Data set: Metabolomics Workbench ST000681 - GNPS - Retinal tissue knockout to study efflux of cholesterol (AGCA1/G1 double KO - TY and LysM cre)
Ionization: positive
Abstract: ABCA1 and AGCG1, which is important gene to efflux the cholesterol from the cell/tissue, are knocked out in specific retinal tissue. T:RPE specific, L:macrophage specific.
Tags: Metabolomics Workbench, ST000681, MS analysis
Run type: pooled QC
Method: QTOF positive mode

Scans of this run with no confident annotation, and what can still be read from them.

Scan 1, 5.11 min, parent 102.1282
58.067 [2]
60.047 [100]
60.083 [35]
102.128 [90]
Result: Best ion formula, uncertain: C6H16N+. Some main peaks are unassigned, so the spectrum may be mixed.

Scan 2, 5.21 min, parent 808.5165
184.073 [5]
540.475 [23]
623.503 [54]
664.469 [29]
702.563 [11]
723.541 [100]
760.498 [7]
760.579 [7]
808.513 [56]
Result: Composition C44H75NO10P+; not identified further.

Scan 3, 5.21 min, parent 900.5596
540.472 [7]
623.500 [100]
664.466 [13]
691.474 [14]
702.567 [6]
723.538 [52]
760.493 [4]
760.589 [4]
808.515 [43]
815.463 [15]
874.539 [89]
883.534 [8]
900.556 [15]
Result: Best ion formula, uncertain: C47H83NO13P+.
Peak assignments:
  702.567 C43H76NO6+
  723.538 C42H75O9+
  760.493 C36H75NO13P+
  874.539 C45H81NO13P+
  883.534 C47H80O13P+
  900.556 precursor

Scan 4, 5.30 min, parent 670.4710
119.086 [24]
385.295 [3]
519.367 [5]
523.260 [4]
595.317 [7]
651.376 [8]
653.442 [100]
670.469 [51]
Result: Ion C40H64NO7+, likely [M+NH4]+ of C40H60O7; structure open.
Chance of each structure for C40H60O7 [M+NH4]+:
  30% CCCCCCCCCCCCCCCCCC(=O)OCC(O)C1OC(c2ccc(C)cc2)OC2COC(c3ccc(C)cc3)OC21
  3% CCCCCCCCCCCCCCCCCC(=O)OCC(O)C1OC(c2ccc(C)c(C)c2)OC2COC(c3ccccc3)OC21 (in silico)
  3% CCCCCCCCCCCCCCCC(=O)OCC(O)C1OC(c2ccc(CC)cc2)OC2COC(c3ccc(CC)cc3)OC21 (in silico)
  64% not listed
Peak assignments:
  119.086 C9H11+
  519.367 C31H51O6+
  653.442 C40H61O7+
  670.469 precursor

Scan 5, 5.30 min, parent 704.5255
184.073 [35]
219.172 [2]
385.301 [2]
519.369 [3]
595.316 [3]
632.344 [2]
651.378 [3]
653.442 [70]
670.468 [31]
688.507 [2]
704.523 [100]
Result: Composition C38H75NO8P+; not identified further. This scan alone may not settle the call.

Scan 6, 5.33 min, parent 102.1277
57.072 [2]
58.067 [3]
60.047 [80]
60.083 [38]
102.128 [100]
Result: Best ion formula, uncertain: C6H16N+.

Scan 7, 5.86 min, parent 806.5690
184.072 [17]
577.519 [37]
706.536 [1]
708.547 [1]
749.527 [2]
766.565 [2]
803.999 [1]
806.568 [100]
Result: Ion C46H81NO8P+, likely [M+H]+ of C46H80NO8P; structure open.
Peak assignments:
  184.072 C5H15NO4P+
  577.519 C37H69O4+
  806.568 precursor

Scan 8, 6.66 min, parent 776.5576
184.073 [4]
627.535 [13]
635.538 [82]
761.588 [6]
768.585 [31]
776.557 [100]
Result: Best ion formula, uncertain: C45H79NO7P+. Likely class: Glycerophospholipids.
Peak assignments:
  184.073 C5H15NO4P+
  627.535 C41H71O4+
  635.538 C43H71O3+
  776.557 precursor

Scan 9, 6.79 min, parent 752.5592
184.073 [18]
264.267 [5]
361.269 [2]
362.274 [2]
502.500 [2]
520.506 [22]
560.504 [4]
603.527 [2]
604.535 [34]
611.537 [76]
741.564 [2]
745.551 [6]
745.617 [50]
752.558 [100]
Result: Best ion formula, uncertain: C43H79NO7P+.
Peak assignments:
  184.073 C5H15NO4P+
  264.267 C18H34N+
  520.506 C34H66NO2+
  560.504 C36H66NO3+
  611.537 C41H71O3+
  752.558 precursor

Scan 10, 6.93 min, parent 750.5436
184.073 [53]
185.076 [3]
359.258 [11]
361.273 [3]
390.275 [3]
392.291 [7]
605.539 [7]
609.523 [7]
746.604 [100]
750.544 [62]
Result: Composition C43H77NO7P+; not identified further. This scan alone may not settle the call.

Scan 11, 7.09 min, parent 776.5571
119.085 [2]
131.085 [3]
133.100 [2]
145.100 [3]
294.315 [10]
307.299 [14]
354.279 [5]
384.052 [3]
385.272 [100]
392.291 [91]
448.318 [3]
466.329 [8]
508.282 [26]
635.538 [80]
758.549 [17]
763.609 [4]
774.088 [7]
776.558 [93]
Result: Tentatively the lipid PE O-40:7 (C45H78NO7P, [M+H]+).
Peak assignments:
  294.315 C20H40N+
  307.299 C21H39O+
  354.279 C24H36NO+
  392.291 C20H43NO4P+
  508.282 C27H43NO6P+
  635.538 C43H71O3+
  758.549 C45H77NO6P+
  776.558 precursor

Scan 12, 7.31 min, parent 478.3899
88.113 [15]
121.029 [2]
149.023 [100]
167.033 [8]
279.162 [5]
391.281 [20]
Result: Best ion formula, uncertain: C29H52NO4+.
Peak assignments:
  88.113 C5H14N+
  149.023 C8H5O3+
  167.033 C8H7O4+

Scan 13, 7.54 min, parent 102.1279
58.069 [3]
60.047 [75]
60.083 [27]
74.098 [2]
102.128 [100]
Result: Best ion formula, uncertain: C6H16N+. Some main peaks are unassigned, so the spectrum may be mixed.

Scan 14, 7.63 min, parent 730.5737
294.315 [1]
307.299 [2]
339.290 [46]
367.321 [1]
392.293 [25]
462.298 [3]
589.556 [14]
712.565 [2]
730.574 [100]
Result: Tentatively the lipid PE O-36:2 (C41H80NO7P, [M+H]+).
Peak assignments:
  307.299 C21H39O+
  339.290 C21H39O3+
  462.298 C23H45NO6P+
  589.556 C39H73O3+
  730.574 precursor

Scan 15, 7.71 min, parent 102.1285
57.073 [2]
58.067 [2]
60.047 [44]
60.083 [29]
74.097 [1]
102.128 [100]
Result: Best ion formula, uncertain: C6H16N+.

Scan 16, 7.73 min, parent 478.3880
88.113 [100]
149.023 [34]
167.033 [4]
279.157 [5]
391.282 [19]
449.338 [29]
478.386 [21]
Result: Best ion formula, uncertain: C29H52NO4+.
Peak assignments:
  88.113 C5H14N+
  149.023 C8H5O3+
  391.282 C24H39O4+
  478.386 precursor

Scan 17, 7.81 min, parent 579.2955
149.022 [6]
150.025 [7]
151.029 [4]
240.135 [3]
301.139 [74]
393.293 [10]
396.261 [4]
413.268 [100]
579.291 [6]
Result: Best ion formula, uncertain: C32H44NaO8+.
Peak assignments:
  301.139 C16H22NaO4+
  579.291 precursor

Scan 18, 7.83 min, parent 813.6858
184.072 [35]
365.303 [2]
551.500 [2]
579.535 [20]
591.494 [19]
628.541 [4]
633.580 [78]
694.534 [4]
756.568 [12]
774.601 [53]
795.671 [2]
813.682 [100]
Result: Best ion formula, uncertain: C47H94N2O6P+.

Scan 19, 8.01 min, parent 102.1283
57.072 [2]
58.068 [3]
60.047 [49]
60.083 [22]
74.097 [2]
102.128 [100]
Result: Best ion formula, uncertain: C6H16N+.

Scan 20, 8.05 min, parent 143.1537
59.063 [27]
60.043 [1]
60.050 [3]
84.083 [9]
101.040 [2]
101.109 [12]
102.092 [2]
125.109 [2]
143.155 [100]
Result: Best ion formula, uncertain: C8H19N2+. This spectrum alone may not be enough to confirm it.

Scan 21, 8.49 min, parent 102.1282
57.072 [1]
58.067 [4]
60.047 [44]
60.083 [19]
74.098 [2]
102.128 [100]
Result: Best ion formula, uncertain: C6H16N+.

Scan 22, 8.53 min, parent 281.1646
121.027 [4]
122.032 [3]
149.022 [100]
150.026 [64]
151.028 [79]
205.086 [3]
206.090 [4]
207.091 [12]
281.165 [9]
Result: Best ion formula, uncertain: C16H23O4+. What was isolated is the M+2 isotope of that ion.

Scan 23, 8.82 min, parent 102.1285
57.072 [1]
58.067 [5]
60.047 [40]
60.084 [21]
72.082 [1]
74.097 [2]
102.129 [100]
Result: Best ion formula, uncertain: C6H16N+.

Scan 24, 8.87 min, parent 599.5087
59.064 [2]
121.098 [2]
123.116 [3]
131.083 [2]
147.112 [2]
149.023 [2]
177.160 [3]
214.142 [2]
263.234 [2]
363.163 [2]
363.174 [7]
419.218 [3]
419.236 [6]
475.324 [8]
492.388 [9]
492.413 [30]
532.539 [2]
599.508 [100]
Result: Low-mass fragments fit 147.112 C6H15N2O2+, 123.116 C9H15+.

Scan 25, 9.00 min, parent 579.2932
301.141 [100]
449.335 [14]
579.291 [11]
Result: Best ion formula, uncertain: C32H44NaO8+. This scan alone may not settle the call.
Peak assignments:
  301.141 C16H22NaO4+
  579.291 precursor
